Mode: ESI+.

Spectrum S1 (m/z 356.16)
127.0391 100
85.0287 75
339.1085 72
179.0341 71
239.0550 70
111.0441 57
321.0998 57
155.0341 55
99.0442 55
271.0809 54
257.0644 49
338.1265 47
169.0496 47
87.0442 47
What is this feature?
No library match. No confident formula. By mass alone: 169.0496 C8H9O4+, 155.0341 C7H7O4+, 127.0391 C6H7O3+, 111.0441 C6H7O2+, 99.0442 C5H7O2+, 87.0442 C4H7O2+, 85.0287 C4H5O2+. Elutes at 173 s.

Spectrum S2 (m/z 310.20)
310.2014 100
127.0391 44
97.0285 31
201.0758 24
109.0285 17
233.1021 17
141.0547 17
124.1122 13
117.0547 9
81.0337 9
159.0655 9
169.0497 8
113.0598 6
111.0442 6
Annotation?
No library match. No confident formula. By mass alone: 169.0497 C8H9O4+, 159.0655 C7H11O4+, 141.0547 C7H9O3+, 127.0391 C6H7O3+, 124.1122 C8H14N+, 117.0547 C5H9O3+, 113.0598 C6H9O2+, 111.0442 C6H7O2+, 109.0285 C6H5O2+, 97.0285 C5H5O2+, 81.0337 C5H5O+. Elutes at 173 s.

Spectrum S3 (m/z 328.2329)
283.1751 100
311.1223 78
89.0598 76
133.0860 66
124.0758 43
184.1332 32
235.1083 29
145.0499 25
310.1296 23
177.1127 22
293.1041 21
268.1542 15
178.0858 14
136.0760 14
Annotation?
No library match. No confident formula. By mass alone: 124.0758 C7H10NO+, 89.0598 C4H9O2+. Often a marker: 89.0598 (polyethylene glycol unit); isomers are possible. Elutes at 175 s.

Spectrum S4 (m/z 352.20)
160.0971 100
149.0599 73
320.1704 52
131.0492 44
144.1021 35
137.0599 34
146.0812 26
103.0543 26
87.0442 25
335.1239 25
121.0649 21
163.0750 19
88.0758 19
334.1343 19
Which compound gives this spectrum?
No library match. No confident formula. By mass alone: 160.0971 C7H14NO3+, 146.0812 C6H12NO3+, 144.1021 C7H14NO2+, 137.0599 C8H9O2+, 121.0649 C8H9O+, 103.0543 C8H7+, 88.0758 C4H10NO+, 87.0442 C4H7O2+. Elutes at 175 s.

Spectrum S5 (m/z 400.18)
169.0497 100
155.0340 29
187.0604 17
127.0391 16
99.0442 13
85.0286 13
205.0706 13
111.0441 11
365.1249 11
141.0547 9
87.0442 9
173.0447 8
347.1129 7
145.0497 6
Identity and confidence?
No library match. No confident formula. By mass alone: 173.0447 C7H9O5+, 169.0497 C8H9O4+, 155.0340 C7H7O4+, 145.0497 C6H9O4+, 141.0547 C7H9O3+, 127.0391 C6H7O3+, 111.0441 C6H7O2+, 99.0442 C5H7O2+, 87.0442 C4H7O2+, 85.0286 C4H5O2+. Elutes at 175 s.

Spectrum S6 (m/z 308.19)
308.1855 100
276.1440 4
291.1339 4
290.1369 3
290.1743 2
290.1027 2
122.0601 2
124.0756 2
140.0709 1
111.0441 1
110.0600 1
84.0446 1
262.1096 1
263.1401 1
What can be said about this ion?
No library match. No confident formula. By mass alone: 84.0446 C4H6NO+. Often a marker: 84.0446 (glutamate or glutamine fragment); isomers are possible. Elutes at 176 s.

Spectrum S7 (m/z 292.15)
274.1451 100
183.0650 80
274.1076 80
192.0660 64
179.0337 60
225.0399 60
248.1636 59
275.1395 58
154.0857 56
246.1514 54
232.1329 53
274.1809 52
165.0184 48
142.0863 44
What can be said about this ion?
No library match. No confident formula. By mass alone: 142.0863 C7H12NO2+. Elutes at 177 s.

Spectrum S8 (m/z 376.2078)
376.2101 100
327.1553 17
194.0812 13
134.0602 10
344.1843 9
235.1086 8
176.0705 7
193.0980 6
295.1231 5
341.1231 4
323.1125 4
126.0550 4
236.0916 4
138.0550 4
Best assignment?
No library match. No confident formula. By mass alone: 138.0550 C7H8NO2+, 126.0550 C6H8NO2+. Elutes at 180 s.

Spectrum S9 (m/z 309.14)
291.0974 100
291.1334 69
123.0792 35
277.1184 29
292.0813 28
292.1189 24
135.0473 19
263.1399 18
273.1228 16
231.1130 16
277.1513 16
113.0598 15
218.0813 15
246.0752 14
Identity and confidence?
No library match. No confident formula. Elutes at 180 s.

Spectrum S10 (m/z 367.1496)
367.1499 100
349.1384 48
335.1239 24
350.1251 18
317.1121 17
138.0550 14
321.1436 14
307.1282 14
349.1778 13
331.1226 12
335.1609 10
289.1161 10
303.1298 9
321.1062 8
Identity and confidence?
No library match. No confident formula. By mass alone: 138.0550 C7H8NO2+. Elutes at 180 s.

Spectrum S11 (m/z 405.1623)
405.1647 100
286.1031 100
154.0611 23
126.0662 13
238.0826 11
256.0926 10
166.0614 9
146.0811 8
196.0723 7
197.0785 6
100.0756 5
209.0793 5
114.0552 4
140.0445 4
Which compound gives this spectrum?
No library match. No confident formula. By mass alone: 154.0611 C6H8N3O2+, 146.0811 C6H12NO3+, 126.0662 C5H8N3O+, 100.0756 C5H10NO+. Elutes at 181 s.

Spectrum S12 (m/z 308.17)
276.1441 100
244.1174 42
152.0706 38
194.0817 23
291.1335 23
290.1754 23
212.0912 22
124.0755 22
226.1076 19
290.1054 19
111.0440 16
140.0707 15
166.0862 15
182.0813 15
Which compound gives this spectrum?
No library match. No confident formula. Elutes at 181 s.

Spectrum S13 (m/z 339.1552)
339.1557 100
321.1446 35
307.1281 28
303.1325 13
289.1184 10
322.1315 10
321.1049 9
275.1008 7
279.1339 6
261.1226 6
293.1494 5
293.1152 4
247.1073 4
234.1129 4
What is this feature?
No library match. No confident formula. Elutes at 182 s.

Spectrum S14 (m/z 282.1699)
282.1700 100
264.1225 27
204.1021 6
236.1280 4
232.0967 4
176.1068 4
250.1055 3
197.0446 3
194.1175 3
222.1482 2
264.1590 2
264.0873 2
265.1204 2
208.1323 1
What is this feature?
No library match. No confident formula. Elutes at 182 s.

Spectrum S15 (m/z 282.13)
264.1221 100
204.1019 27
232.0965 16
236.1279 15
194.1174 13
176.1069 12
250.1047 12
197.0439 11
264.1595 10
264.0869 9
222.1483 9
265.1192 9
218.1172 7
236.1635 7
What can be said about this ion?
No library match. No confident formula. Elutes at 182 s.

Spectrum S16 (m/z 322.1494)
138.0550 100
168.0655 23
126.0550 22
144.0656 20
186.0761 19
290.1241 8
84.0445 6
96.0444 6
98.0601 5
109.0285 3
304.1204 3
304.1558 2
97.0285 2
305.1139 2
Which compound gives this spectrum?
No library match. No confident formula. By mass alone: 144.0656 C6H10NO3+, 126.0550 C6H8NO2+, 98.0601 C5H8NO+, 96.0444 C5H6NO+, 84.0445 C4H6NO+. Elutes at 183 s.

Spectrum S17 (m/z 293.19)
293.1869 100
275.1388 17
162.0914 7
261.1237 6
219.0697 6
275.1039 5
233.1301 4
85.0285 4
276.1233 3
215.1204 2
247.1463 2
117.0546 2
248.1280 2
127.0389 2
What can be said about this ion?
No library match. No confident formula. By mass alone: 117.0546 C5H9O3+, 85.0285 C4H5O2+. Elutes at 184 s.

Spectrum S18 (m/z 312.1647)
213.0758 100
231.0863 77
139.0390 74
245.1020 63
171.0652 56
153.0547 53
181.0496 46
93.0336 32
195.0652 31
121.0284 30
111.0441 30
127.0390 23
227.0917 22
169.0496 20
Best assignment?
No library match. No confident formula. By mass alone: 153.0547 C8H9O3+, 139.0390 C7H7O3+, 127.0390 C6H7O3+, 111.0441 C6H7O2+, 93.0336 C6H5O+. Elutes at 185 s.

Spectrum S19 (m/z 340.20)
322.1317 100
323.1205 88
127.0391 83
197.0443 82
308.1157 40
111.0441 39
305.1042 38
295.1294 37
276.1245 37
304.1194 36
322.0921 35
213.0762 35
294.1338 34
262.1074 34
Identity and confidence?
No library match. No confident formula. By mass alone: 127.0391 C6H7O3+, 111.0441 C6H7O2+. Elutes at 186 s.

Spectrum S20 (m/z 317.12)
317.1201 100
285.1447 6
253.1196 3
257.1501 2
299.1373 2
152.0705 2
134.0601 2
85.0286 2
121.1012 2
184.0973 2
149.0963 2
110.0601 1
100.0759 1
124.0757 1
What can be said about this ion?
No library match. No confident formula. By mass alone: 152.0705 C8H10NO2+, 149.0963 C10H13O+, 121.1012 C9H13+, 110.0601 C6H8NO+, 100.0759 C5H10NO+, 85.0286 C4H5O2+. Elutes at 187 s.

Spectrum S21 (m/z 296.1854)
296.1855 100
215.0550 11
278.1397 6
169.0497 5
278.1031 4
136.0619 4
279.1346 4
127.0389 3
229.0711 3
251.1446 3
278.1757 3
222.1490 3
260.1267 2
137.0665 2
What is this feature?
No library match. No confident formula. By mass alone: 169.0497 C8H9O4+, 136.0619 C5H6N5+, 127.0389 C6H7O3+. Often a marker: 136.0619 (protonated adenine); isomers are possible. Elutes at 188 s.

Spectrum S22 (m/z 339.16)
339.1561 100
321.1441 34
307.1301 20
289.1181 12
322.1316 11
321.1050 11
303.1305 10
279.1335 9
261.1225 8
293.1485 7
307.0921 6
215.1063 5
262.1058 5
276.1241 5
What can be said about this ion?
Probably not a sample metabolite as such: calcium adduct ion, CaC15H27N2O4+. (p = 0.58). Elutes at 188 s.

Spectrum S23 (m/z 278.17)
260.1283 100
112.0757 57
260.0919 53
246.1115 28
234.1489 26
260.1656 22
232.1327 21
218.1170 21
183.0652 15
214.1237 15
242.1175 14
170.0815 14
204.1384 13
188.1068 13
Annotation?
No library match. No confident formula. By mass alone: 112.0757 C6H10NO+. Elutes at 188 s.

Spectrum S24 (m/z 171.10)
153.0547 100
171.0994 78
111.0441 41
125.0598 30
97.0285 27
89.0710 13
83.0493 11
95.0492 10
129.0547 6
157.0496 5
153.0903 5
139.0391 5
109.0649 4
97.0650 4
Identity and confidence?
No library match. No confident formula. By mass alone: 129.0547 C6H9O3+, 125.0598 C7H9O2+, 111.0441 C6H7O2+, 97.0285 C5H5O2+, 95.0492 C6H7O+, 83.0493 C5H7O+. Elutes at 189 s.

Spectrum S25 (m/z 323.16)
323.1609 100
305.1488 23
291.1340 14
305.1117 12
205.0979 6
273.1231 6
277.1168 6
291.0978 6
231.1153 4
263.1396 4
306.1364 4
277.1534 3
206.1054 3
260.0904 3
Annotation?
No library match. No confident formula. Elutes at 189 s.

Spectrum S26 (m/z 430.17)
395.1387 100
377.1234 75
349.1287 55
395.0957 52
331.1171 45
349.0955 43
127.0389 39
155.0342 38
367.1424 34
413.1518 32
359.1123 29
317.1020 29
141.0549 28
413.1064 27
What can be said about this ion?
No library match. No confident formula. By mass alone: 155.0342 C7H7O4+, 141.0549 C7H9O3+, 127.0389 C6H7O3+. Elutes at 190 s.

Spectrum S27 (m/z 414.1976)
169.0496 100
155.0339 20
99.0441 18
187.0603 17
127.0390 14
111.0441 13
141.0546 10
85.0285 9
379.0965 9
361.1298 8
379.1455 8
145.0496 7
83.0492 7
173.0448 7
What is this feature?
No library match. No confident formula. By mass alone: 173.0448 C7H9O5+, 169.0496 C8H9O4+, 155.0339 C7H7O4+, 145.0496 C6H9O4+, 141.0546 C7H9O3+, 127.0390 C6H7O3+, 111.0441 C6H7O2+, 99.0441 C5H7O2+, 85.0285 C4H5O2+, 83.0492 C5H7O+. Elutes at 191 s.

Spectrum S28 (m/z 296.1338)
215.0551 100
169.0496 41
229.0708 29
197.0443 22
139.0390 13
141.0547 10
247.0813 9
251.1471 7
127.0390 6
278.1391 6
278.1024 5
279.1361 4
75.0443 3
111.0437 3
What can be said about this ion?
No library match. No confident formula. Elutes at 191 s.

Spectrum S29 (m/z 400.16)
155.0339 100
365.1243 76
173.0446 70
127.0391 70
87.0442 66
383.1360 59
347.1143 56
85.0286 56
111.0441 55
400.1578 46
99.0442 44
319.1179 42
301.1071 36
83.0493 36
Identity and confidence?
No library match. No confident formula. By mass alone: 173.0446 C7H9O5+, 155.0339 C7H7O4+, 127.0391 C6H7O3+, 111.0441 C6H7O2+, 99.0442 C5H7O2+, 87.0442 C4H7O2+, 85.0286 C4H5O2+, 83.0493 C5H7O+. Elutes at 191 s.

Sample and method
Source given for the study: environmental samples
Instrument: Q Exactive
Setting: coral reef, Moorea
Material: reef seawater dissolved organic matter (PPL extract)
Extract: solid-phase extraction (PPL)
Study: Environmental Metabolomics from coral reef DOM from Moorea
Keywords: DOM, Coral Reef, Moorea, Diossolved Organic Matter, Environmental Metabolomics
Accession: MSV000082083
